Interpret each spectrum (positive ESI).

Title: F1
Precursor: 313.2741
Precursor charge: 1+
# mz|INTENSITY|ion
78.9264|5|
81.0701|15|C6H9+
81.1034|5|
83.0857|9|C6H11+
85.1014|29|C6H13+
87.0619|6|
95.0857|25|C7H11+
97.1014|8|C7H13+
109.1018|13|C8H13+
253.9702|7|
313.2738|100|precursor
Tentatively the lipid MG 16:0 (C19H38O4, [M+H-H2O]+). It comes off at 7.8 min.

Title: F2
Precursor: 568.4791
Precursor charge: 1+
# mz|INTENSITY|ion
83.0858|11|C6H11+
85.1013|100|C6H13+
87.0442|14|C4H7O2+
87.0806|11|C5H11O+
89.0598|68|
97.1012|23|C7H13+
99.1168|17|C7H15+
111.1169|19|C8H15+
113.1324|8|C8H17+
117.0911|22|C6H13O2+
133.0860|11|
169.1951|14|C12H25+
175.1333|15|C9H19O3+
191.1282|5|C9H19O4+
213.2212|21|C14H29O+
257.2478|13|C16H33O2+
301.2740|59|C18H37O3+
359.3142|6|
Tentatively CCCCCCCCCCCCOCC(C)OCC(C)OCC(C)OCC(C)OCCOCCOCCO or a related isomer (C30H62O8, [M+NH4]+). Class: Organooxygen compounds. It comes off at 7.6 min.

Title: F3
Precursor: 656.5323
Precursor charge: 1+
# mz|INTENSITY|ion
83.0858|6|C6H11+
85.1013|69|C6H13+
87.0442|14|C4H7O2+
87.0806|6|C5H11O+
89.0598|100|
97.1013|13|C7H13+
99.1169|9|C7H15+
111.1168|9|C8H15+
117.0910|26|C6H13O2+
131.1067|5|C7H15O2+
133.0858|16|
169.1950|5|C12H25+
175.1329|5|C9H19O3+
177.1127|8|
213.2214|6|C14H29O+
221.1382|4|
257.2484|9|C16H33O2+
301.2736|19|C18H37O3+
Tentatively CCCCCCCCCCCCCCCCOCCOCCOCCOCCOCCOCCOCCOCCOCCO or a related isomer (C34H70O10, [M+NH4]+). Class: Organooxygen compounds. It comes off at 7.5 min.

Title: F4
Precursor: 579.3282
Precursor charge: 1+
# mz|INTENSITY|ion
145.0049|12|C5H6O3P+
152.9948|24|C3H6O5P+
162.9792|23|C4H4O5P+
180.9897|88|C4H6O6P+
188.9949|8|C6H6O5P+
191.0103|8|C6H8O5P+
207.0054|10|C6H8O6P+
216.9899|15|C7H6O6P+
219.0057|18|C7H8O6P+
235.0004|80|C7H8O7P+
237.0523|13|C8H14O6P+
244.9847|29|C8H6O7P+
262.9953|100|C8H8O8P+
293.1138|5|
319.0577|19|
375.1199|10|
393.1301|7|C16H26O9P+
449.1929|12|C20H34O9P+
Tentative composition C28H52O10P+. It comes off at 7.4 min.

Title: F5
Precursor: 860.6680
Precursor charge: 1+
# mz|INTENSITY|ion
83.0856|4|C6H11+
85.1013|45|C6H13+
87.0442|18|C4H7O2+
87.0804|3|
89.0598|100|C4H9O2+
97.1012|11|C7H13+
99.1169|6|C7H15+
111.1170|3|
117.0911|24|C6H13O2+
129.0905|4|
133.0858|19|C6H13O3+
177.1117|9|C8H17O4+
257.2474|7|C16H33O2+
301.2736|6|C18H37O3+
Tentatively CCCCCCCCCCCCCCCCCCOCCOCCOCCOCCOCCOCCOCCOCCOCCOCCOCCOCCOCCO or a related isomer (C44H90O14, [M+NH4]+). Class: Organooxygen compounds. It comes off at 7.8 min.

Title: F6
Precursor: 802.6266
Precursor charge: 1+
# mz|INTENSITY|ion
83.0857|4|C6H11+
85.1013|51|C6H13+
87.0442|17|C4H7O2+
87.0804|4|
89.0598|100|C4H9O2+
97.1013|10|C7H13+
99.1166|6|C7H15+
111.1168|7|C8H15+
117.0910|30|C6H13O2+
131.1065|4|C7H15O2+
133.0858|20|C6H13O3+
161.1172|4|
169.1951|4|
177.1120|12|C8H17O4+
213.2213|4|C14H29O+
257.2478|12|C16H33O2+
301.2736|8|C18H37O3+
Tentatively CCCCCCCCCCCCCCCCCOCCOCCOCCOCCOCCOCCOCCOCCOCCOCCOCCOCCO or a related isomer (C41H84O13, [M+NH4]+). Class: Organooxygen compounds. It comes off at 7.6 min.

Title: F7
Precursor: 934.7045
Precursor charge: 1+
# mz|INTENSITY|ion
83.0856|4|
85.1013|46|C6H13+
87.0442|20|C4H7O2+
89.0598|100|C4H9O2+
97.1012|8|C7H13+
99.1168|7|C7H15+
111.1165|4|
117.0911|27|C6H13O2+
133.0861|17|C6H13O3+
161.1173|3|
177.1118|11|C8H17O4+
257.2478|7|C16H33O2+
C47H100NO16+; most likely C47H96O16 as [M+NH4]+. No structure assigned. It comes off at 7.5 min.

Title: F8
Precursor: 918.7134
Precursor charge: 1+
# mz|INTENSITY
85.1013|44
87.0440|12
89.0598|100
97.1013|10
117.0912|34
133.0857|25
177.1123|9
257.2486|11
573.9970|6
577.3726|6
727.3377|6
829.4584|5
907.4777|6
Low-mass fragments fit 133.0857 C6H13O3+, 117.0912 C6H13O2+, 97.1013 C7H13+, 89.0598 C4H9O2+, 87.0440 C4H7O2+, 85.1013 C6H13+. It comes off at 8.0 min.

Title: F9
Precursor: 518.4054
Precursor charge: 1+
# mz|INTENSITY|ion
81.0699|11|C6H9+
83.0856|14|C6H11+
85.1013|11|C6H13+
95.0857|12|C7H11+
97.1013|37|C7H13+
107.0854|11|C8H11+
109.1011|9|C8H13+
123.1165|5|C9H15+
125.0961|52|
135.0805|5|
153.0907|6|C9H13O2+
171.1016|10|C9H15O3+
189.1121|51|C9H17O4+
227.1277|69|C12H19O4+
245.1382|64|C12H21O5+
257.2480|5|C16H33O2+
313.2737|100|C19H37O3+
483.3675|54|C28H51O6+
Tentative composition C28H56NO7+. It comes off at 7.7 min.

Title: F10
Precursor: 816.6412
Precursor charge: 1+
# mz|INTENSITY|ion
83.0855|9|C6H11+
85.1013|46|C6H13+
87.0441|14|C4H7O2+
89.0598|100|C4H9O2+
97.1010|10|C7H13+
99.1166|3|
111.1167|7|C8H15+
117.0910|27|C6H13O2+
131.1063|3|
133.0861|13|C6H13O3+
177.1120|7|C8H17O4+
285.2791|6|C18H37O2+
329.3063|4|
Tentatively CCCCCCCCCCCCCOCCOCCOCCOCCOCCOCCOCCOCCOCCOCCOCCOCCOCCCCC or a related isomer (C42H86O13, [M+NH4]+). Class: Organooxygen compounds. It comes off at 7.9 min.

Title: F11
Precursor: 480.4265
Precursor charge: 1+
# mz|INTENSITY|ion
83.0857|13|C6H11+
85.1013|100|C6H13+
87.0805|30|C5H11O+
89.0599|25|
97.1014|20|C7H13+
99.1169|12|C7H15+
103.0753|39|C5H11O2+
111.1169|18|C8H15+
113.1328|9|C8H17+
117.0912|16|C6H13O2+
125.1327|5|C9H17+
127.1482|5|C9H19+
133.0856|6|
169.1954|5|C12H25+
213.2213|5|C14H29O+
271.2635|37|
329.3048|19|
463.3987|12|C26H55O6+
C26H58NO6+; most likely C26H54O6 as [M+NH4]+. No structure assigned. Class: Organooxygen compounds. It comes off at 7.8 min.
Ranked candidates for C26H54O6 [M+NH4]+: CCCCCCCCCCCCOCCOCC(C)OCC(C)OCC(C)OCC(C)O (in silico): 0.10; something else: 0.90

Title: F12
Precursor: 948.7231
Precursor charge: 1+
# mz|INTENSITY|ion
85.1013|41|C6H13+
87.0441|17|C4H7O2+
89.0598|100|C4H9O2+
96.9448|4|
97.1016|7|C7H13+
99.1168|8|C7H15+
101.9087|3|
117.0911|31|C6H13O2+
133.0862|20|C6H13O3+
161.1169|7|C8H17O3+
177.1116|6|C8H17O4+
341.7825|4|
371.3261|5|
386.3830|4|
519.0908|5|
564.9715|4|
C48H102NO16+; most likely C48H98O16 as [M+NH4]+. No structure assigned. It comes off at 7.7 min.
Ranked candidates for C48H98O16 [M+NH4]+: CCCCCCCCCCCCCCCCCCOCCOCCOCCOCCOCCOCCOCCOCCOCCOCCOCCOCCOCCOCCOCCO: 0.48; something else: 0.52

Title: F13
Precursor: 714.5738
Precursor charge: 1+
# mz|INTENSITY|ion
83.0856|7|C6H11+
85.1013|74|C6H13+
87.0441|14|C4H7O2+
87.0807|7|C5H11O+
89.0598|100|
97.1012|12|C7H13+
99.1168|8|C7H15+
111.1168|7|C8H15+
113.1323|5|C8H17+
117.0910|28|C6H13O2+
131.1063|6|C7H15O2+
133.0860|17|
169.1949|4|
175.1328|5|C9H19O3+
177.1120|5|
213.2213|7|C14H29O+
257.2476|7|C16H33O2+
301.2737|17|C18H37O3+
Tentatively CCCCCCCCCCCCCCCCCOCCOCCOCCOCCOCCOCCOCCOCCOCCOCCO or a related isomer (C37H76O11, [M+NH4]+). Class: Organooxygen compounds. It comes off at 7.7 min.

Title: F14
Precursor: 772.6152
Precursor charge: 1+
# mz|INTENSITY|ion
83.0858|7|C6H11+
85.1013|67|C6H13+
87.0441|13|C4H7O2+
87.0805|6|C5H11O+
89.0598|100|C4H9O2+
97.1013|15|C7H13+
99.1169|11|C7H15+
111.1170|10|C8H15+
113.1325|8|C8H17+
117.0911|33|C6H13O2+
131.1067|6|C7H15O2+
133.0857|20|C6H13O3+
169.1951|8|C12H25+
175.1334|7|C9H19O3+
177.1124|7|C8H17O4+
213.2218|8|C14H29O+
257.2472|10|C16H33O2+
301.2742|18|C18H37O3+
Tentatively CCCCCCCCCCCCCCCCCCOCCOCCOCCOCCOCCOCCOCCOCCOCCOCCOCCO or a related isomer (C40H82O12, [M+NH4]+). Class: Organooxygen compounds. It comes off at 7.9 min.

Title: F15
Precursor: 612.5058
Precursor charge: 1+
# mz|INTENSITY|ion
83.0857|4|C6H11+
85.1013|34|C6H13+
87.0442|8|C4H7O2+
89.0598|100|
97.1013|6|C7H13+
99.1166|5|C7H15+
111.1168|4|C8H15+
117.0910|6|C6H13O2+
131.1066|12|C7H15O2+
133.0857|3|
177.1120|11|
257.2474|28|C16H33O2+
301.2740|4|C18H37O3+
Tentatively CCCCCCCCCCCCCCCCOCCOCCOCCOCCOCCOCCOCCOCCO or a related isomer (C32H66O9, [M+NH4]+). Class: Organooxygen compounds. It comes off at 7.6 min.

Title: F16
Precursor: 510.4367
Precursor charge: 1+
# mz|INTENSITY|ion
83.0858|9|C6H11+
85.1013|100|C6H13+
87.0442|12|C4H7O2+
87.0807|8|C5H11O+
89.0598|72|
97.1013|22|C7H13+
99.1169|18|C7H15+
111.1169|15|C8H15+
113.1325|12|C8H17+
117.0912|13|C6H13O2+
133.0859|12|
169.1950|13|C12H25+
175.1325|10|C9H19O3+
191.1278|5|C9H19O4+
213.2214|14|C14H29O+
257.2484|9|C16H33O2+
301.2740|32|
493.4100|8|C27H57O7+
Tentatively CCCCCCCCCCCCCCCOCCOCCOCCOCCOCCOCCO or a related isomer (C27H56O7, [M+NH4]+). Class: Organooxygen compounds. It comes off at 7.4 min.

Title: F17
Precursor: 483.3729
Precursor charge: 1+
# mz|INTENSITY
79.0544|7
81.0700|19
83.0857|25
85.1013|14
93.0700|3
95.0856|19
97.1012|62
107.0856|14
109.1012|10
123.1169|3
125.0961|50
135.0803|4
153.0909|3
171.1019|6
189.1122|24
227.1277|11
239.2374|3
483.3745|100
Low-mass fragments fit 171.1019 C9H15O3+, 123.1169 C9H15+, 109.1012 C8H13+, 107.0856 C8H11+, 97.1012 C7H13+, 95.0856 C7H11+, 93.0700 C7H9+, 85.1013 C6H13+, 83.0857 C6H11+, 81.0700 C6H9+, 79.0544 C6H7+. It comes off at 7.7 min.

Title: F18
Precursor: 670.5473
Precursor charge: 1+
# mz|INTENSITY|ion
83.0858|3|
85.1013|35|C6H13+
87.0442|8|C4H7O2+
87.0806|3|
89.0598|100|
97.1011|8|C7H13+
99.1168|5|C7H15+
107.0702|3|
111.1169|4|C8H15+
113.1324|3|
117.0911|6|C6H13O2+
131.1067|13|C7H15O2+
133.0860|5|
169.1951|3|
177.1123|10|
257.2475|34|C16H33O2+
301.2736|5|C18H37O3+
Tentatively CCCCCCCCCCCCCCOCC(C)OCC(C)OCC(C)OCCOCCOCCOCCOCCOCCO or a related isomer (C35H72O10, [M+NH4]+). Class: Organooxygen compounds. It comes off at 7.8 min.

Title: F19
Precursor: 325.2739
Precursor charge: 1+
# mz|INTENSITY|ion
79.0544|29|C6H7+
81.0701|91|C6H9+
83.0856|51|C6H11+
93.0699|71|C7H9+
95.0856|83|C7H11+
97.1012|24|C7H13+
107.0855|75|C8H11+
109.1012|62|C8H13+
121.1011|100|C9H13+
123.1169|21|C9H15+
135.1166|75|C10H15+
137.1324|21|C10H17+
149.1325|26|C11H17+
153.1274|51|C10H17O+
233.2262|57|C17H29+
243.2111|32|C18H27+
261.2213|45|C18H29O+
279.2322|74|C18H31O2+
C20H37O3+; most likely C20H36O3 as [M+H]+. No structure assigned. Class: Fatty Acyls. It comes off at 7.5 min.

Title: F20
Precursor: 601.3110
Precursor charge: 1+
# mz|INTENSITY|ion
81.0697|5|C6H9+
105.0691|5|C8H9+
114.9040|4|
131.0847|4|C10H11+
179.0677|16|C8H12NaO3+
213.0285|6|C7H11NaO4P+
259.0345|15|C8H13NaO6P+
295.2951|4|
315.0970|32|C12H21NaO6P+
443.1780|6|
499.2448|17|
527.2357|11|
545.2489|9|C24H43NaO10P+
601.3096|100|precursor
C28H51NaO10P+; most likely C28H51O10P as [M+Na]+. No structure assigned. A better scan would help confirm this. It comes off at 7.4 min.

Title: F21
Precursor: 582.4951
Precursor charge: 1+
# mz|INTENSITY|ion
85.1013|21|C6H13+
87.0442|11|C4H7O2+
89.0598|100|
97.1012|5|C7H13+
111.1169|3|
117.0910|4|
131.1067|12|C7H15O2+
257.2480|14|C16H33O2+
315.2893|13|C19H39O3+
Tentatively CCCCCCCCCCCCCCOCC(C)OCC(C)OCC(C)OCCOCCOCCOCCO or a related isomer (C31H64O8, [M+NH4]+). Class: Organooxygen compounds. It comes off at 7.9 min.

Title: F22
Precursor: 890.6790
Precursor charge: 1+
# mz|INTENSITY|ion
83.0858|4|
85.1013|40|C6H13+
87.0442|21|C4H7O2+
89.0598|100|C4H9O2+
97.1013|10|C7H13+
99.1169|7|C7H15+
107.0708|3|
111.1168|3|
113.1324|4|
117.0911|25|C6H13O2+
129.0905|5|C7H13O2+
133.0860|16|C6H13O3+
161.1174|4|C8H17O3+
169.1955|4|
177.1118|8|C8H17O4+
213.2215|5|C14H29O+
257.2474|8|C16H33O2+
301.2740|5|C18H37O3+
Tentatively CCCCCCCCCCCCCCCCCOCCOCCOCCOCCOCCOCCOCCOCCOCCOCCOCCOCCOCCOCCO or a related isomer (C45H92O15, [M+NH4]+). Class: Organooxygen compounds. It comes off at 7.5 min.

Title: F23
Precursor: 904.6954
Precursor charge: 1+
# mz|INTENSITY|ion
83.0855|5|C6H11+
85.1013|40|C6H13+
87.0443|20|C4H7O2+
89.0598|100|C4H9O2+
97.1013|11|C7H13+
99.1169|6|C7H15+
111.1170|5|C8H15+
117.0910|26|C6H13O2+
133.0861|17|C6H13O3+
169.1949|4|
175.1328|4|
177.1124|5|C8H17O4+
257.2471|8|C16H33O2+
301.2753|4|
515.5010|3|
899.3373|3|
C46H98NO15+; most likely C46H94O15 as [M+NH4]+. No structure assigned. Class: Organooxygen compounds. It comes off at 7.7 min.
Ranked candidates for C46H94O15 [M+NH4]+: CCCCCCCCCCCCCCCCCCOCCOCCOCCOCCOCCOCCOCCOCCOCCOCCOCCOCCOCCOCCO: 0.48; something else: 0.52

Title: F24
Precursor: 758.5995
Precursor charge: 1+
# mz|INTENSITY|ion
83.0857|5|C6H11+
85.1013|41|C6H13+
87.0442|13|C4H7O2+
87.0805|3|
89.0598|100|C4H9O2+
97.1012|9|C7H13+
99.1169|6|C7H15+
111.1169|7|C8H15+
113.1324|3|
117.0911|20|C6H13O2+
131.1065|5|C7H15O2+
133.0858|12|C6H13O3+
161.1171|3|
169.1954|3|
177.1121|11|C8H17O4+
257.2476|17|C16H33O2+
301.2734|6|C18H37O3+
Tentatively CCCCCCCCCCCCCCCCCOCCOCCOCCOCCOCCOCCOCCOCCOCCOCCOCCO or a related isomer (C39H80O12, [M+NH4]+). Class: Organooxygen compounds. It comes off at 7.7 min.

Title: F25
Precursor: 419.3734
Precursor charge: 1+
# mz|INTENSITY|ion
85.1013|100|C6H13+
89.0597|17|
95.0855|8|C7H11+
97.1010|6|C7H13+
111.1167|6|C8H15+
113.1325|6|C8H17+
117.0911|20|C6H13O2+
227.2370|9|C15H31O+
370.4344|6|
Tentatively CCCCCCCCCCCCOCC(C)OCC(C)OCC(C)OCC(C)O or a related isomer (C24H50O5, [M+H]+). Class: Organooxygen compounds. It comes off at 8.0 min.
Ranked candidates for C24H50O5 [M+H]+: CCCCCCCCCCCCOCC(C)OCC(C)OCC(C)OCC(C)O: 0.50; 2-[2-[2-(2-dodecoxypropoxy)propoxy]propoxy]propan-1-ol, CCCCCCCCCCCCOC(C)COC(C)COC(C)COC(C)CO: 0.10; something else: 0.40

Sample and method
Study organism: Homo sapiens
Mass spectrometer: Q Exactive
Preparation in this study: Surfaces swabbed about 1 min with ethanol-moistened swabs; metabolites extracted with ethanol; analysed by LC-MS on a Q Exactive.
Material: surface swab
Setting: house
Extract: ethanol
Dataset: Homechem LCMS data
Keywords: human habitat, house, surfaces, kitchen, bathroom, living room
